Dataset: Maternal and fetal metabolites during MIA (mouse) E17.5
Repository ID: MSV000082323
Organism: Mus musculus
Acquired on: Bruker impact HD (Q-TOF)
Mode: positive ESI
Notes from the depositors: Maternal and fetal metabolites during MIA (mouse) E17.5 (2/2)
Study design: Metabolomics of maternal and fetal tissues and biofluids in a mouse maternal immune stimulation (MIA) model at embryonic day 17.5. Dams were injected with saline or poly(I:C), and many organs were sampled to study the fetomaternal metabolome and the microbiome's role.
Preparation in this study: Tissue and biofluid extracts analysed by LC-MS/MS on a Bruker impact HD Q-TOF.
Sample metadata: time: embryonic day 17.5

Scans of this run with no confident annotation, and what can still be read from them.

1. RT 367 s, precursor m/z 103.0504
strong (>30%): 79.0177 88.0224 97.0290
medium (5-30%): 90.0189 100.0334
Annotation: Ion formula probably C3H7N2O2+. Some main peaks are unassigned, so the spectrum may be mixed.

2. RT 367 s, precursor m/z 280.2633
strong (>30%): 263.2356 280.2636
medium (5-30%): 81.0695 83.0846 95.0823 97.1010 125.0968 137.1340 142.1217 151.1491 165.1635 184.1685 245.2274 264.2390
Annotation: A weak lead: FA 18:2 amide, C18H33NO, [M+H]+. Confidence 0.58.
Peak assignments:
  280.2636 precursor
  263.2356 C18H31O+ (loss of NH3)
  245.2274 C18H29+ (loss of H2O + NH3)
  184.1685 C11H22NO+ (loss of C7H12)
  165.1635 C12H21+
  151.1491 C11H19+
  142.1217 C8H16NO+
  125.0968 C8H13O+
  97.1010 C7H13+
  83.0846 C6H11+
  81.0695 C6H9+

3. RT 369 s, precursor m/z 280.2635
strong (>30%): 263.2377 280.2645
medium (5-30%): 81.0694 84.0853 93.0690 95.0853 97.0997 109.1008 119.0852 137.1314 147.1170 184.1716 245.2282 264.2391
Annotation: Probably FA 18:2 amide, C18H33NO, as [M+H]+. Confidence 0.85.
Peak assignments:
  280.2645 precursor
  263.2377 C18H31O+ (loss of NH3)
  245.2282 C18H29+ (loss of H2O + NH3)
  147.1170 C11H15+
  137.1314 C10H17+
  119.0852 C9H11+
  109.1008 C8H13+
  95.0853 C7H11+
  93.0690 C7H9+
  81.0694 C6H9+
